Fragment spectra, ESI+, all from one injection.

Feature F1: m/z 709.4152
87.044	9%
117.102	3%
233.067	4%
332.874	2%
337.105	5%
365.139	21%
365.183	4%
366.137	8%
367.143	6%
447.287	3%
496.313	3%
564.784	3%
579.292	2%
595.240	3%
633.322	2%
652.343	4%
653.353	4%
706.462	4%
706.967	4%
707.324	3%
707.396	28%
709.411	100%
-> Mass differences fit C4H8 to 653.353. Fragments with one fitting formula: 117.102 C5H13N2O+, 87.044 C4H7O2+. No formula scored well. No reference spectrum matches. Observed at 8.3 min.

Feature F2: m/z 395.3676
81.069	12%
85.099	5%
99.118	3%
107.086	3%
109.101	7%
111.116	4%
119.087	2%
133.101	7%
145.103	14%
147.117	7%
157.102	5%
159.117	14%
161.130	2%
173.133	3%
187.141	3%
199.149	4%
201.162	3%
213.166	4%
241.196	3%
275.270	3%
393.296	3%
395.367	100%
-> Ion formula probably C29H47+. Observed at 8.3 min.
Peaks: 81.069 C6H9+ | 107.086 C8H11+ | 109.101 C8H13+ | 111.116 C8H15+ | 133.101 C10H13+ | 147.117 C11H15+ | 159.117 C12H15+ | 173.133 C13H17+ | 199.149 C15H19+ | 241.196 C18H25+ | 395.367 C29H47+ precursor
Possible structures (probability): Ikshusterol, CCC(CCC(C)C1CCC2C3C(O)C=C4CC(O)CCC4(C)C3CCC12C)C(C)C as [M+H-2H2O]+ (0.19) | Stigmast-4-ene-3,6-diol, CCC(CCC(C)C1CCC2C3CC(O)C4=CC(O)CCC4(C)C3CCC12C)C(C)C as [M+H-2H2O]+ (0.04) | CCC(CCC(C)C1CCC2C3C=CC4=CC=CCC4(C)C3CCC12C)C(C)C as [M+H]+ (0.04) | none of these (0.73)

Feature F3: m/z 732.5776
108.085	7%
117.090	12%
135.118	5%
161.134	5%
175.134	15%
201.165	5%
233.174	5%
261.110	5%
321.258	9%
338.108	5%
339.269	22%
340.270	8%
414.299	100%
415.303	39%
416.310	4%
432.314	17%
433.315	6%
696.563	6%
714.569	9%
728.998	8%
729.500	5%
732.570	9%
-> C44H78NO7+; most likely C44H77NO7 as [M+H]+. No structure assigned. Observed at 8.3 min.
Peaks: 117.090 C6H13O2+ | 175.134 C9H19O3+ | 233.174 C12H25O4+ | 321.258 C24H33+ | 339.269 C24H35O+ | 414.299 C26H40NO3+ | 433.315 C23H45O7+ | 714.569 C44H76NO6+ | 732.570 C44H78NO7+ precursor
Possible structures for C44H77NO7 [M+H]+ (probability): CCCCCCC(O)CCCCCCCCCCC(=O)OC1CCC2(C)C(CCC3C2CC(O)C2(C)C(C(C)CCC(=O)NCC(=O)O)CCC32)C1 (in silico) (0.17) | CCCCCCCCCCCCCCCC(O)CC(=O)OC1CCC2(C)C(CCC3C2CC(O)C2(C)C(C(C)CCC(=O)NCC(=O)O)CCC32)C1 (in silico) (0.04) | none of these (0.79)

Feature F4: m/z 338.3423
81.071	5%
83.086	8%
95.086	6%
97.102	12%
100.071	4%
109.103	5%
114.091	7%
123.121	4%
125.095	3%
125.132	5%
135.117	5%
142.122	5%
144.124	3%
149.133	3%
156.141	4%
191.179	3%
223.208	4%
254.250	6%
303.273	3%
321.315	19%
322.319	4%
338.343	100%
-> A weak lead: FA 22:1 amide, C22H43NO, [M+H]+. Observed at 8.3 min.
Peaks: 81.071 C6H9+ | 83.086 C6H11+ | 95.086 C7H11+ | 97.102 C7H13+ | 114.091 C6H12NO+ | 125.095 C8H13O+ | 125.132 C9H17+ | 135.117 C10H15+ | 142.122 C8H16NO+ | 149.133 C11H17+ | 321.315 C22H41O+ | 338.343 C22H44NO+ precursor

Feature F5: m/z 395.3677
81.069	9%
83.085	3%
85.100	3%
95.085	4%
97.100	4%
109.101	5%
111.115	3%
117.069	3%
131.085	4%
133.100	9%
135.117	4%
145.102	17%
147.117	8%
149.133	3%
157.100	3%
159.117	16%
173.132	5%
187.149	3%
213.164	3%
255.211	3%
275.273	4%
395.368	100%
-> Ion formula probably C29H47+. Observed at 8.3 min.
Peaks: 81.069 C6H9+ | 83.085 C6H11+ | 85.100 C6H13+ | 95.085 C7H11+ | 109.101 C8H13+ | 117.069 C9H9+ | 131.085 C10H11+ | 135.117 C10H15+ | 145.102 C11H13+ | 147.117 C11H15+ | 149.133 C11H17+ | 157.100 C12H13+ | 159.117 C12H15+ | 173.132 C13H17+ | 187.149 C14H19+ | 213.164 C16H21+ | 255.211 C19H27+ | 275.273 C20H35+ | 395.368 C29H47+ precursor
Possible structures (probability): Ikshusterol, CCC(CCC(C)C1CCC2C3C(O)C=C4CC(O)CCC4(C)C3CCC12C)C(C)C as [M+H-2H2O]+ (0.19) | Stigmast-4-ene-3,6-diol, CCC(CCC(C)C1CCC2C3CC(O)C4=CC(O)CCC4(C)C3CCC12C)C(C)C as [M+H-2H2O]+ (0.04) | CCC(CCC(C)C1CCC2C3C=CC4=CC=CCC4(C)C3CCC12C)C(C)C as [M+H]+ (0.04) | none of these (0.73)

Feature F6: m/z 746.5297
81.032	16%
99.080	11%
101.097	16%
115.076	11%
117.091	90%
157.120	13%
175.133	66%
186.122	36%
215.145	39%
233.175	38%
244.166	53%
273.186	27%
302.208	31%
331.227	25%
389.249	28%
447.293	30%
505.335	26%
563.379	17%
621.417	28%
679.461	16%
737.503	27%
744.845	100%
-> Fragments with one fitting formula: 117.091 C6H13O2+, 115.076 C6H11O2+, 99.080 C6H11O+. No formula scored well. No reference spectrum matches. Observed at 8.4 min.

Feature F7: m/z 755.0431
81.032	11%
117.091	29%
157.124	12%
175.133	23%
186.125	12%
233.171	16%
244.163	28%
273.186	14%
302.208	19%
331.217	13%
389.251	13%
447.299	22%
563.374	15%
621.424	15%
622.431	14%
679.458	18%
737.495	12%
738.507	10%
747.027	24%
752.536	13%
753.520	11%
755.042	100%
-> Fragments with one fitting formula: 117.091 C6H13O2+. No formula scored well. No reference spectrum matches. Observed at 8.4 min.

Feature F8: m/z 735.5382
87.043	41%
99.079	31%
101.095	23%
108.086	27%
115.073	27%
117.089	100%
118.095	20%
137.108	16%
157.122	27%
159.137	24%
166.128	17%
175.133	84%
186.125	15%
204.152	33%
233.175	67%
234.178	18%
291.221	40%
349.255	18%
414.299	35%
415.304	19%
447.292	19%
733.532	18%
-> Fragments with one fitting formula: 157.122 C9H17O2+, 137.108 C8H13N2+, 87.043 C4H7O2+. No formula scored well. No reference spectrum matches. Observed at 8.4 min.

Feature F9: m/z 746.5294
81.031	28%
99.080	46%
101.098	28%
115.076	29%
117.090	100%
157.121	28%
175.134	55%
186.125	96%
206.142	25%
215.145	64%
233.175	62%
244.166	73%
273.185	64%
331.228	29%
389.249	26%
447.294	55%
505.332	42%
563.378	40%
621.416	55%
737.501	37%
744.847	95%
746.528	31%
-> Fragments with one fitting formula: 115.076 C6H11O2+, 99.080 C6H11O+. No formula scored well. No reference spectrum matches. Observed at 8.4 min.

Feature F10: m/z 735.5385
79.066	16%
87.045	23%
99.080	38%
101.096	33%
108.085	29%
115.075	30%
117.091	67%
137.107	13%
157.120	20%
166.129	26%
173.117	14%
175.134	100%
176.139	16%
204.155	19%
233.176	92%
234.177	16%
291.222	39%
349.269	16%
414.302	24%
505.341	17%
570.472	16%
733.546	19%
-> Fragments with one fitting formula: 137.107 C8H13N2+, 117.091 C6H13O2+, 115.075 C6H11O2+, 101.096 C6H13O+, 99.080 C6H11O+. No formula scored well. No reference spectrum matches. Observed at 8.4 min.

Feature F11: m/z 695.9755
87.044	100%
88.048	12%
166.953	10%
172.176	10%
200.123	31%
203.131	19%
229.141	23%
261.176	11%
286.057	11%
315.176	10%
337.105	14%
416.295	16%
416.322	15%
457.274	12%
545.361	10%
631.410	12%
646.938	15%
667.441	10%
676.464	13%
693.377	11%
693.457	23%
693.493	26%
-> Fragments with one fitting formula: 87.044 C4H7O2+. No formula scored well. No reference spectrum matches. Observed at 8.4 min.

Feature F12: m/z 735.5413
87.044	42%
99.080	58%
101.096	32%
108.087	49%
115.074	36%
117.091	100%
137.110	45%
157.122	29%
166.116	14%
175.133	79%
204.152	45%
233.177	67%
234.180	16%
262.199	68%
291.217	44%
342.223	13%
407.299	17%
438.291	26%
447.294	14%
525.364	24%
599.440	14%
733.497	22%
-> Fragments with one fitting formula: 157.122 C9H17O2+, 117.091 C6H13O2+, 101.096 C6H13O+, 99.080 C6H11O+, 87.044 C4H7O2+. No formula scored well. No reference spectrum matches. Observed at 8.4 min.

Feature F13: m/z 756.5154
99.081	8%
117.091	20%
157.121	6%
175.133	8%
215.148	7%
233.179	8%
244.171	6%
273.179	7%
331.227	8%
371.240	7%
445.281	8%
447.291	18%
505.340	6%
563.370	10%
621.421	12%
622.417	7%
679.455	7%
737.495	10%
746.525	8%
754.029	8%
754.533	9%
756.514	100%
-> Ion formula probably C41H75NO9P+. This scan alone may not settle the call. Observed at 8.4 min.

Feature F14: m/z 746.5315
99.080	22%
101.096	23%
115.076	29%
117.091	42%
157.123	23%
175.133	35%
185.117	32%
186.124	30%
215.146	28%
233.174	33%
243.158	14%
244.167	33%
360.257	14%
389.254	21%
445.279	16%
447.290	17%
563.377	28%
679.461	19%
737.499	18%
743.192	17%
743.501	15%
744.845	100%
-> Fragments with one fitting formula: 117.091 C6H13O2+, 115.076 C6H11O2+, 101.096 C6H13O+. No formula scored well. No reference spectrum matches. Observed at 8.4 min.

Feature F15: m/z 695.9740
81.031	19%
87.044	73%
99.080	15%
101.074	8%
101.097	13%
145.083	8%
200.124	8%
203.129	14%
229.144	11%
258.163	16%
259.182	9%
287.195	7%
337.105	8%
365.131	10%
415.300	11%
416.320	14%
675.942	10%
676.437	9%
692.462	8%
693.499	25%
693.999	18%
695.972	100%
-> Fragments with one fitting formula: 99.080 C6H11O+, 87.044 C4H7O2+. No formula scored well. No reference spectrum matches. Observed at 8.5 min.

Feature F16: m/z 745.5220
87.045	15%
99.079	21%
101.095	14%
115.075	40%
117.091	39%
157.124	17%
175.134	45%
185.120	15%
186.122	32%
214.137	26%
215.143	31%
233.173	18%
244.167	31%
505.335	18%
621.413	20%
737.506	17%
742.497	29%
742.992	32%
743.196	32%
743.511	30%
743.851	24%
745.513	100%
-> Fragments with one fitting formula: 117.091 C6H13O2+, 115.075 C6H11O2+. No formula scored well. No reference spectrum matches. Observed at 8.5 min.

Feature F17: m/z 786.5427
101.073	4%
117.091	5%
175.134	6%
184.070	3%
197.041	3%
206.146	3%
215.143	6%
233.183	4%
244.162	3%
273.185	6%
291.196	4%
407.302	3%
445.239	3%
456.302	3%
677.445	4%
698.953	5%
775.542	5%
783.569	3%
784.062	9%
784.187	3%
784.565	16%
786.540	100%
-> Ion formula probably C46H77NO7P+. This scan alone may not settle the call. Observed at 8.5 min.

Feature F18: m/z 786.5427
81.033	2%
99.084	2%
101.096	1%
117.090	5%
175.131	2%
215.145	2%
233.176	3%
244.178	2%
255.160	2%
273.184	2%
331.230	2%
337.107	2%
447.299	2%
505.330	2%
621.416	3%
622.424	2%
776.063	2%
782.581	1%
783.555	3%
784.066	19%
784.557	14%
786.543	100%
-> Ion formula probably C46H77NO7P+. This scan alone may not settle the call. Observed at 8.5 min.

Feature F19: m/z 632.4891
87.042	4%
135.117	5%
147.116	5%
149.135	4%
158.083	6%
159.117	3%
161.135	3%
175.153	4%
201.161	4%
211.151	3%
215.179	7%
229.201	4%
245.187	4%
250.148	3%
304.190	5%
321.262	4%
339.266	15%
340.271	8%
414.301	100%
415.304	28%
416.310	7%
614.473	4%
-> [M+H]+ of C38H65NO6; a weak lead is CCCCCCCCCCCC(=O)OC1CCC2(C)C(CCC3C2CC(O)C2(C)C(C(C)CCC(=O)NCC(=O)O)CCC32)C1 or something close to it. This scan alone may not settle the call. Observed at 8.5 min.
Peaks: 135.117 C10H15+ | 147.116 C11H15+ | 215.179 C16H23+ | 304.190 C18H26NO3+ | 321.262 C17H37O5+ | 414.301 C26H40NO3+
Possible structures for C38H65NO6 [M+H]+ (probability): CCCCCCCCCCCC(=O)OC1CCC2(C)C(CCC3C2CC(O)C2(C)C(C(C)CCC(=O)NCC(=O)O)CCC32)C1 (0.31) | CCCCCCCCCCCC(=O)OC1CCC2(C)C(C1)CC(O)C1C2CCC2(C)C(C(C)CCC(=O)NCC(=O)O)CCC12 (in silico) (0.03) | none of these (0.66)

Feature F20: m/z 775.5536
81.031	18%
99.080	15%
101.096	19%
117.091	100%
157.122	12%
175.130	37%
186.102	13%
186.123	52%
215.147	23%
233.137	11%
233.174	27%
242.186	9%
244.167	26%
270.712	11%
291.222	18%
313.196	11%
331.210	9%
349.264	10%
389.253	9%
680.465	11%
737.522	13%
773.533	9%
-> Fragments with one fitting formula: 157.122 C9H17O2+, 117.091 C6H13O2+, 101.096 C6H13O+. No formula scored well. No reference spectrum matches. Observed at 8.5 min.

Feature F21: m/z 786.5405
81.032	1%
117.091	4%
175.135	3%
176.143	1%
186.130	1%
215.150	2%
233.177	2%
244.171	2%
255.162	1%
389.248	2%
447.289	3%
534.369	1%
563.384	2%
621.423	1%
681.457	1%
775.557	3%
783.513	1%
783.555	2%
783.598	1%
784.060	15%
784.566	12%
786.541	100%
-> Ion formula probably C46H77NO7P+. This scan alone may not settle the call. Observed at 8.5 min.

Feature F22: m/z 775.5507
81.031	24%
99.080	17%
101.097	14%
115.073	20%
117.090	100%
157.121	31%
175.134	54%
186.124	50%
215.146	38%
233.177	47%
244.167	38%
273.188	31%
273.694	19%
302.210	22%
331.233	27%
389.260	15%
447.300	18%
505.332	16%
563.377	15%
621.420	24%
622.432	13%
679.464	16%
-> Fragments with one fitting formula: 99.080 C6H11O+. No formula scored well. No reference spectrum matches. Observed at 8.5 min.

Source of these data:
Organism: Homo sapiens
Instrument: maXis
Sample metadata: material: feces
Project: Danone fermentation study
Tags: fecal, fermentation, fermented foods
